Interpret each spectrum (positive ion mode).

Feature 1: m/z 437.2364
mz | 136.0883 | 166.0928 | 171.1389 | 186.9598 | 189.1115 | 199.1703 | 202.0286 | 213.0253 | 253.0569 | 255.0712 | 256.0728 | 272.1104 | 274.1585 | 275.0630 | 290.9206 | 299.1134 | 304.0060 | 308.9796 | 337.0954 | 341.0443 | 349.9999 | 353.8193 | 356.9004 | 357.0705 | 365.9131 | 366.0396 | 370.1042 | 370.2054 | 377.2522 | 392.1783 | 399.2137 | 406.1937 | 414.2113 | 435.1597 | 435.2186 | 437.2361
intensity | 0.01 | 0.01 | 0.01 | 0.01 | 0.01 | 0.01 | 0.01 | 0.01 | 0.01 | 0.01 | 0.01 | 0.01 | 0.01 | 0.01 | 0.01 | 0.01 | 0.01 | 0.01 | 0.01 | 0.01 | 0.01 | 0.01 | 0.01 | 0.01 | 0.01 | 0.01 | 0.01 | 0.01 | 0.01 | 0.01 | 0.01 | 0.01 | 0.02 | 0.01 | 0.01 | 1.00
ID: The ion is C18H38NaO10+. Another ion of the same compound would help confirm this. RT 0.6 min.

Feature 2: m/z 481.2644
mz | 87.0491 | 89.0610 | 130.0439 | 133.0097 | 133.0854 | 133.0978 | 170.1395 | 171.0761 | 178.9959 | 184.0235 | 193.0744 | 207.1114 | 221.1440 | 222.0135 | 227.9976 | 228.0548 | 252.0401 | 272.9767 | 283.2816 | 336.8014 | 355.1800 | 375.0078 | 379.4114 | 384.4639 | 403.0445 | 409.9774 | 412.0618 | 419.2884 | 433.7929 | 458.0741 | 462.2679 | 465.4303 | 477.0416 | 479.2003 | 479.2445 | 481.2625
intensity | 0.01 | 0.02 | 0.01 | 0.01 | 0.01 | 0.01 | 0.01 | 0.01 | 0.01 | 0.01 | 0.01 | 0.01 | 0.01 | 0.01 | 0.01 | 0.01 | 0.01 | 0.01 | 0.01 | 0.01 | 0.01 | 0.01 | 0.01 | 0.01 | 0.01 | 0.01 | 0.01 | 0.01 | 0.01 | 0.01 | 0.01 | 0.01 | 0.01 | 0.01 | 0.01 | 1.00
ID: Best ion formula, uncertain: C20H42NaO11+. A better scan would help confirm this. RT 0.6 min.

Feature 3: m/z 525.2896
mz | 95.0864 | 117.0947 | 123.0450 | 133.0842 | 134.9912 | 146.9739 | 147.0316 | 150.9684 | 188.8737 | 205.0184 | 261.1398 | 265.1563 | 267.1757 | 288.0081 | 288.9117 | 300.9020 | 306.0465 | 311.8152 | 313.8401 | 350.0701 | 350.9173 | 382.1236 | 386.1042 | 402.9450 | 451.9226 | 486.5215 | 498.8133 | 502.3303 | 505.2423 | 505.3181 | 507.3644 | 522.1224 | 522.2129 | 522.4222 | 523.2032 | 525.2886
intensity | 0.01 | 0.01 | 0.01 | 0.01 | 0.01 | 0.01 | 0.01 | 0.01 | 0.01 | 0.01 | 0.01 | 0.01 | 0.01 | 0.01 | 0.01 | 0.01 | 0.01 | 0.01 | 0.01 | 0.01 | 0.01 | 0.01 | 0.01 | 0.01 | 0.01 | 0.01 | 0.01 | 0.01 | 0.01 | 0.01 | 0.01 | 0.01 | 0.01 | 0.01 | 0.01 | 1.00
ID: The ion is C22H46NaO12+. Another ion of the same compound would help confirm this. RT 0.6 min.

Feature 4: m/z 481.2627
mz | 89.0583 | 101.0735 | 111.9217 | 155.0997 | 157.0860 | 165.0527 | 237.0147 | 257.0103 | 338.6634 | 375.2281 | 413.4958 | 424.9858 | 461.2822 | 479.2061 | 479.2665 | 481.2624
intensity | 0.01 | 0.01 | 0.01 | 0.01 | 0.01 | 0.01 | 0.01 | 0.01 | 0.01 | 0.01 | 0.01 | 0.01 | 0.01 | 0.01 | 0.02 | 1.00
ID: Best ion formula, uncertain: C20H42NaO11+. A better scan would help confirm this. RT 0.6 min.

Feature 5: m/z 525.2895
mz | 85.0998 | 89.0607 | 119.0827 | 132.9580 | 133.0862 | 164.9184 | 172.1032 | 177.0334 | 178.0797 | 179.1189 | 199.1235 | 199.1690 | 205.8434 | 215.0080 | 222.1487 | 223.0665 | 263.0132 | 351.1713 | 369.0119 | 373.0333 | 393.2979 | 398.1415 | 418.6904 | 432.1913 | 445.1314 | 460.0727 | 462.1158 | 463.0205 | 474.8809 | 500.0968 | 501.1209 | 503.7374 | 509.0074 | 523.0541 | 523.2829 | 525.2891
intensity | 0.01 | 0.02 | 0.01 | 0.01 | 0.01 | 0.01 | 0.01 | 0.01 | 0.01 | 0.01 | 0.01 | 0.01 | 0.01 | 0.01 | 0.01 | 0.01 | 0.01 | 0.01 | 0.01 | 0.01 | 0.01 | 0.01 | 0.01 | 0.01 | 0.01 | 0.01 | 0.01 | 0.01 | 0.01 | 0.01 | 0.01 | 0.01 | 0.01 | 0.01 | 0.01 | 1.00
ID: Best ion formula, uncertain: C22H46NaO12+. Another ion of the same compound would help confirm this. RT 0.7 min.

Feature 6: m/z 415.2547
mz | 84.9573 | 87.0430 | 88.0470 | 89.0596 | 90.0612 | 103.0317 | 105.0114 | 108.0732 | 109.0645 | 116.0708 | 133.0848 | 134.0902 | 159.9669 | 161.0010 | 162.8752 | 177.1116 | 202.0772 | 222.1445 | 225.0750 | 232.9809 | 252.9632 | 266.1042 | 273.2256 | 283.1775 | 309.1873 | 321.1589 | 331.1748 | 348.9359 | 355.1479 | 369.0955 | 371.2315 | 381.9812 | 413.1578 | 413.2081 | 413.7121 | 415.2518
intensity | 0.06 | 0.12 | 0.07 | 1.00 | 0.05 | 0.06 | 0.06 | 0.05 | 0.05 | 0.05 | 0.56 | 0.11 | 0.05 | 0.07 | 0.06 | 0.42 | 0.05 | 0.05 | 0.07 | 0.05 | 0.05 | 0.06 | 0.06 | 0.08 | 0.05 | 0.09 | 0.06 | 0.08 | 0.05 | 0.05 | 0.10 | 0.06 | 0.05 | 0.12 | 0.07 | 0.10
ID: [M+H]+ of C18H38O10, probably Nonaethylene glycol, OCCOCCOCCOCCOCCOCCOCCOCCOCCO. (p = 0.82). RT 0.7 min.
Candidates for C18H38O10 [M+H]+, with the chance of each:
- Nonaethylene glycol, OCCOCCOCCOCCOCCOCCOCCOCCOCCO 0.82
- not listed 0.18
Peaks:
- 87.0430 C4H7O2+
- 89.0596 C4H9O2+ (*CCOCCO)
- 109.0645 C7H9O+
- 133.0848 C6H13O3+ (*CCOCCOCCO)
- 177.1116 C8H17O4+ (*CCOCCOCCOCCO)
- 225.0750 C11H13O5+
- 331.1748 C16H27O7+
- 415.2518 C18H39O10+ (precursor)

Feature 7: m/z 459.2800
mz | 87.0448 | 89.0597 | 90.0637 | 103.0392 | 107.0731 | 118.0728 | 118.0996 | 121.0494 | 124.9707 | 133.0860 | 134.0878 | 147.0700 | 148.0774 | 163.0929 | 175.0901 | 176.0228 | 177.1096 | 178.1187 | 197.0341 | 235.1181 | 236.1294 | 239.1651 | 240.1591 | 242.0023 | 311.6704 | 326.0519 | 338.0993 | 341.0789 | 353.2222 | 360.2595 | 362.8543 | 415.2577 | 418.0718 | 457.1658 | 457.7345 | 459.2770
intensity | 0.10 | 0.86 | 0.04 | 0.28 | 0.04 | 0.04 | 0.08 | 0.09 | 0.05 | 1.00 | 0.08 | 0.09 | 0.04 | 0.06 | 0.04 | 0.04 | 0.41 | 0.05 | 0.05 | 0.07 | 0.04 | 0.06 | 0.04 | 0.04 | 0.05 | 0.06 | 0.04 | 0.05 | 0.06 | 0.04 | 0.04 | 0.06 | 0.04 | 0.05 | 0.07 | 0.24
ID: [M+H]+ of C20H42O11, probably decaethylene glycol, OCCOCCOCCOCCOCCOCCOCCOCCOCCOCCO. Likely class: Organooxygen compounds. (p = 0.74). RT 0.7 min.
Candidates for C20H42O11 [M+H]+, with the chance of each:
- decaethylene glycol, OCCOCCOCCOCCOCCOCCOCCOCCOCCOCCO 0.74
- not listed 0.26
Peaks:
- 87.0448 C4H7O2+
- 89.0597 C4H9O2+ (*CCOCCO)
- 103.0392 C4H7O3+
- 121.0494 C4H9O4+
- 124.9707 CHO7+
- 133.0860 C6H13O3+ (*CCOCCOCCO)
- 235.1181 C10H19O6+
- 239.1651 C14H23O3+
- 459.2770 C20H43O11+ (precursor)

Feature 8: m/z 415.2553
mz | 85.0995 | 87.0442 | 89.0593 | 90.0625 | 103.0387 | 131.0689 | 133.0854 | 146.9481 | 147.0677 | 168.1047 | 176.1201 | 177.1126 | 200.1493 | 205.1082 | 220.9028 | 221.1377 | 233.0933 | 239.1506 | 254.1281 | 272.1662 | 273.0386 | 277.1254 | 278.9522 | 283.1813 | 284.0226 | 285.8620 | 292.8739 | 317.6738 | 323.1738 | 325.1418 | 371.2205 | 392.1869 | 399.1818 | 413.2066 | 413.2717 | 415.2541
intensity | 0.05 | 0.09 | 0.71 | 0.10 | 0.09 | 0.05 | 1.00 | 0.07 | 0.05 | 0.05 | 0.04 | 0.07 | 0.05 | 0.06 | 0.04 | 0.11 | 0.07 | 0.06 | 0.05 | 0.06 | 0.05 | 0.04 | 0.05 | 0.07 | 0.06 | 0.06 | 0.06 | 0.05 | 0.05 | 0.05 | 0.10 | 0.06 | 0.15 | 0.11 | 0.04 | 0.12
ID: [M+H]+ of C18H38O10, probably Nonaethylene glycol, OCCOCCOCCOCCOCCOCCOCCOCCOCCO. (p = 0.79). RT 0.7 min.
Candidates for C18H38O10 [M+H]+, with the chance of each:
- Nonaethylene glycol, OCCOCCOCCOCCOCCOCCOCCOCCOCCO 0.79
- not listed 0.21
Peaks:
- 87.0442 C4H7O2+
- 89.0593 C4H9O2+ (*CCOCCO)
- 103.0387 C4H7O3+
- 133.0854 C6H13O3+ (*CCOCCOCCO)
- 177.1126 C8H17O4+ (*CCOCCOCCOCCO)
- 221.1377 C10H21O5+ (*CCOCCOCCOCCOCCO)
- 415.2541 C18H39O10+ (precursor)

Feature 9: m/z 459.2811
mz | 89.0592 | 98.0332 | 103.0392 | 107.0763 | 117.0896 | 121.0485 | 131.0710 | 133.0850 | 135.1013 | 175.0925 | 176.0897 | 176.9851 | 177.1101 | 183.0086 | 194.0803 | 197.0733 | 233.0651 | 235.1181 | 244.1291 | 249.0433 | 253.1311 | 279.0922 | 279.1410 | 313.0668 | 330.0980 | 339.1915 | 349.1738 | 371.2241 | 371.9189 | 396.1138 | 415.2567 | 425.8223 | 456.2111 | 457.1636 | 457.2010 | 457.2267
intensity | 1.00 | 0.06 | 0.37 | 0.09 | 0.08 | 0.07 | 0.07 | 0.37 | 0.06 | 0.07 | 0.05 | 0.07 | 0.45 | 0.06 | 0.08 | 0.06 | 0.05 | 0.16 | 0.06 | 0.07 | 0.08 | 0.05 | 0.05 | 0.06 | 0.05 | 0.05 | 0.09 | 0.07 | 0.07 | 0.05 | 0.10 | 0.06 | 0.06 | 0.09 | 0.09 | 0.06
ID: [M+H]+ of C20H42O11; best candidate, uncertain: decaethylene glycol, OCCOCCOCCOCCOCCOCCOCCOCCOCCOCCO. Likely class: Organooxygen compounds. (p = 0.52). RT 0.7 min.
Candidates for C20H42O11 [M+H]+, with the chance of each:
- decaethylene glycol, OCCOCCOCCOCCOCCOCCOCCOCCOCCOCCO 0.52
- not listed 0.48
Peaks:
- 89.0592 C4H9O2+
- 103.0392 C4H7O3+
- 121.0485 C4H9O4+
- 133.0850 C6H13O3+
- 135.1013 C6H15O3+
- 233.0651 C9H13O7+
- 235.1181 C10H19O6+
- 249.0433 C5H13O11+

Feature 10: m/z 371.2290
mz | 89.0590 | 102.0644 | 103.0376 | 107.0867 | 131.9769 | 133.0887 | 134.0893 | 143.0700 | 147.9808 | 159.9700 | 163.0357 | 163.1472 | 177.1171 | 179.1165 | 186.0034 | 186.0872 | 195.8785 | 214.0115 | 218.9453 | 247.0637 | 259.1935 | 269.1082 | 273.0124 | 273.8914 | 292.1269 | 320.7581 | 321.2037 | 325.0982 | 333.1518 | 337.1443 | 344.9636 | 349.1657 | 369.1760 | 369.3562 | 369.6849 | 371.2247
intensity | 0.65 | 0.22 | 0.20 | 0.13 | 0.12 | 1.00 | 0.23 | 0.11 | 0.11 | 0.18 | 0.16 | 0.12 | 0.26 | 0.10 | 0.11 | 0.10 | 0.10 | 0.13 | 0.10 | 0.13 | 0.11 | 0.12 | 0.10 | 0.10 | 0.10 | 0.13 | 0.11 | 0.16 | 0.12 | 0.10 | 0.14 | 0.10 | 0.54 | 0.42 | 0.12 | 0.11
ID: Best ion formula, uncertain: C16H35O9+. A better scan would help confirm this. Some main peaks are unassigned, so the spectrum may be mixed. RT 0.7 min.

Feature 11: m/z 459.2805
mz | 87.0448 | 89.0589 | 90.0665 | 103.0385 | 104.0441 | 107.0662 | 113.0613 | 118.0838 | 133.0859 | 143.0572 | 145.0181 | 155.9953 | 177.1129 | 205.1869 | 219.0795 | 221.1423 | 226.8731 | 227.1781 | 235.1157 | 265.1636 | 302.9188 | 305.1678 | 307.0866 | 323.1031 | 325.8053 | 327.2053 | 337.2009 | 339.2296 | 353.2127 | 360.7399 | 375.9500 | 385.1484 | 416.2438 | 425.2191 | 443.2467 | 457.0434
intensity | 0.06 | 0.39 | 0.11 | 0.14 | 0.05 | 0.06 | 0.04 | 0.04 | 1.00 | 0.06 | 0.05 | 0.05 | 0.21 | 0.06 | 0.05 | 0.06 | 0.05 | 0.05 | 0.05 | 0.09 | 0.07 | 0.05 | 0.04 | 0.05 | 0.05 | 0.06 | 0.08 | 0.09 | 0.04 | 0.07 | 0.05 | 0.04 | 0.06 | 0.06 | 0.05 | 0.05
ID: [M+H]+ of C20H42O11, probably decaethylene glycol, OCCOCCOCCOCCOCCOCCOCCOCCOCCOCCO. Likely class: Organooxygen compounds. (p = 0.80). RT 0.8 min.
Candidates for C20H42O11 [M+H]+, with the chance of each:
- decaethylene glycol, OCCOCCOCCOCCOCCOCCOCCOCCOCCOCCO 0.80
- not listed 0.20
Peaks:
- 87.0448 C4H7O2+
- 89.0589 C4H9O2+ (*CCOCCO)
- 103.0385 C4H7O3+
- 133.0859 C6H13O3+ (*CCOCCOCCO)
- 227.1781 C17H23+
- 235.1157 C10H19O6+
- 265.1636 C12H25O6+ (*CCOCCOCCOCCOCCOCCO)
- 443.2467 C19H39O11+

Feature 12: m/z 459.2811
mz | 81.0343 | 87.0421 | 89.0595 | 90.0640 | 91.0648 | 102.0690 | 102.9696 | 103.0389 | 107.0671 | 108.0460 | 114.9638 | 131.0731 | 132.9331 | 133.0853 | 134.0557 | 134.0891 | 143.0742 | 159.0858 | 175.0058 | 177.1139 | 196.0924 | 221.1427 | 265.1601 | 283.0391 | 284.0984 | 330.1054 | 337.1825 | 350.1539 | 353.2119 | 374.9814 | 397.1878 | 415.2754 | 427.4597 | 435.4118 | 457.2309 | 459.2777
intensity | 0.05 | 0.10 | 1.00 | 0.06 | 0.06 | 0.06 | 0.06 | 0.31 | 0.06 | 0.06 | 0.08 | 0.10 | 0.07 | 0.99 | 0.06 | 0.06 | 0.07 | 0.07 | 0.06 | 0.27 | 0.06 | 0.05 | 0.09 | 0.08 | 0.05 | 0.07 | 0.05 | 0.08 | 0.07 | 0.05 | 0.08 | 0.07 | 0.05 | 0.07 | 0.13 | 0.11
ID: [M+H]+ of C20H42O11, probably decaethylene glycol, OCCOCCOCCOCCOCCOCCOCCOCCOCCOCCO. (p = 0.82). RT 0.8 min.
Candidates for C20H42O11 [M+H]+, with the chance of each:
- decaethylene glycol, OCCOCCOCCOCCOCCOCCOCCOCCOCCOCCO 0.82
- not listed 0.18
Peaks:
- 81.0343 C5H5O+
- 89.0595 C4H9O2+ (*CCOCCO)
- 103.0389 C4H7O3+
- 133.0853 C6H13O3+ (*CCOCCOCCO)
- 459.2777 C20H43O11+ (precursor)

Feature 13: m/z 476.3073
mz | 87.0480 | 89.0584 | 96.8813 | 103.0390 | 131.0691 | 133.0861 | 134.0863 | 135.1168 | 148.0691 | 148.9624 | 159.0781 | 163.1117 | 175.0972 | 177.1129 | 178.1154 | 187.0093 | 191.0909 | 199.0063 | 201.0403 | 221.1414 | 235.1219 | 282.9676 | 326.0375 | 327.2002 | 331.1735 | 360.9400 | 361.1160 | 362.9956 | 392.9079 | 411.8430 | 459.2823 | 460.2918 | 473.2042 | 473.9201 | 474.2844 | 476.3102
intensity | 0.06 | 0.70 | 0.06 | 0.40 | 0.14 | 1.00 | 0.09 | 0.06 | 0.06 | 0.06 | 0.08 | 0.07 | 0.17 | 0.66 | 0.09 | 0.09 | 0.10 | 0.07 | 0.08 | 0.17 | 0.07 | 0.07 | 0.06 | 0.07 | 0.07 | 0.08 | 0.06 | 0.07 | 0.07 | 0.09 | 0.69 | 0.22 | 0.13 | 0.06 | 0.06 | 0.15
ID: [M+NH4]+ of C20H42O11, probably decaethylene glycol, OCCOCCOCCOCCOCCOCCOCCOCCOCCOCCO. RT 0.8 min.

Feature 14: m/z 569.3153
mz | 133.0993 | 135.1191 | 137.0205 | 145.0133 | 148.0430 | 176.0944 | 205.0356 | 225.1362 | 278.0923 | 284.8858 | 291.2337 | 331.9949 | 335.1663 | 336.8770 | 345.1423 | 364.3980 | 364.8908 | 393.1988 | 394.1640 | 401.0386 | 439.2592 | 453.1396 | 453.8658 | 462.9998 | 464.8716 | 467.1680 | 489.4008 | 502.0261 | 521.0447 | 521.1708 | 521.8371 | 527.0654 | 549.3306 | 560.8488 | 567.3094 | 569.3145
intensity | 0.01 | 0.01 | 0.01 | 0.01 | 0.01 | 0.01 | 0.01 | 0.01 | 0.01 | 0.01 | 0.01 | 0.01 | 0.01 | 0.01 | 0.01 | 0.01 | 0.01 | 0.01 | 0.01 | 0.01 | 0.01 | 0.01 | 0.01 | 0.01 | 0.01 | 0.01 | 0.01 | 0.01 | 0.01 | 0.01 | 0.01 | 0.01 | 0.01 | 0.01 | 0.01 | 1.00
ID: Best ion formula, uncertain: C24H50NaO13+. Another ion of the same compound would help confirm this. RT 0.8 min.

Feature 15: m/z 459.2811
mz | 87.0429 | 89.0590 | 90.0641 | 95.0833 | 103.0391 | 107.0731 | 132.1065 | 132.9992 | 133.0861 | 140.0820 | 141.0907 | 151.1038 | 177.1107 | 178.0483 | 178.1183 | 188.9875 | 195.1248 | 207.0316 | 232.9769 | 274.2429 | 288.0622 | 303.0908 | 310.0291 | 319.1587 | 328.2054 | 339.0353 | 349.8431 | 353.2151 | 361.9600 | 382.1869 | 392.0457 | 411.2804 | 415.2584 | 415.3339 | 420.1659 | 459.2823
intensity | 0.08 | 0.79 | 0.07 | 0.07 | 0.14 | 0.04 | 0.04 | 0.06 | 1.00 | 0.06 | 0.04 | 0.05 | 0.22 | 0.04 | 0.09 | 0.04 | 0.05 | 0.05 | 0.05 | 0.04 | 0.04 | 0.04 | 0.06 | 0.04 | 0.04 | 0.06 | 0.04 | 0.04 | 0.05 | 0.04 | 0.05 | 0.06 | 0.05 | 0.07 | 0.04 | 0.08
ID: [M+H]+ of C20H42O11, probably decaethylene glycol, OCCOCCOCCOCCOCCOCCOCCOCCOCCOCCO. Likely class: Organooxygen compounds. (p = 0.82). RT 0.8 min.
Candidates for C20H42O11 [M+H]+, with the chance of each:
- decaethylene glycol, OCCOCCOCCOCCOCCOCCOCCOCCOCCOCCO 0.82
- not listed 0.18
Peaks:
- 87.0429 C4H7O2+
- 89.0590 C4H9O2+ (*CCOCCO)
- 103.0391 C4H7O3+
- 133.0861 C6H13O3+ (*CCOCCOCCO)
- 141.0907 C8H13O2+
- 303.0908 C9H19O11+
- 353.2151 C16H33O8+ (*CCOCCOCCOCCOCCOCCOCCOCCO)
- 459.2823 C20H43O11+ (precursor)

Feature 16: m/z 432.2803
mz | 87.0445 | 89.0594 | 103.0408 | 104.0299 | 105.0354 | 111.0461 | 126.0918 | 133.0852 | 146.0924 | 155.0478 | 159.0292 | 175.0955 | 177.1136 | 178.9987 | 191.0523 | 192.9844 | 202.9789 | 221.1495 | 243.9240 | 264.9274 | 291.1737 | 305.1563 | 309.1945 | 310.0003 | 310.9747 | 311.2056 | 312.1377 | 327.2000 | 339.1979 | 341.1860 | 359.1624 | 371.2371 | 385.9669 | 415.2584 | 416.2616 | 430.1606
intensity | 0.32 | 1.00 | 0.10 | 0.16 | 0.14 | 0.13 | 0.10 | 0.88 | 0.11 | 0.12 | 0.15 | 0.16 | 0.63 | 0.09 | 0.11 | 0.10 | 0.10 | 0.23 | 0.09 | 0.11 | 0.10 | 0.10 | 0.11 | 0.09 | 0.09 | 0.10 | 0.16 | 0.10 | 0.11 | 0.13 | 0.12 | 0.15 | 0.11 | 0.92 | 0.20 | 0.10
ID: Best ion formula, uncertain: C18H42NO10+. (p = 0.62). RT 0.8 min.
Peaks:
- 87.0445 C4H7O2+
- 89.0594 C4H9O2+
- 126.0918 C7H12NO+
- 133.0852 C6H13O3+
- 159.0292 C6H7O5+
- 175.0955 C8H15O4+
- 177.1136 C11H15NO+•
- 311.2056 C14H31O7+
- 327.2000 C14H31O8+

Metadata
Sample origin: Homo sapiens
Mass spectrometer: maXis
Treatment: diet with fewer than 10 types of plants
Method: maXis QTOF LC-MS
Study: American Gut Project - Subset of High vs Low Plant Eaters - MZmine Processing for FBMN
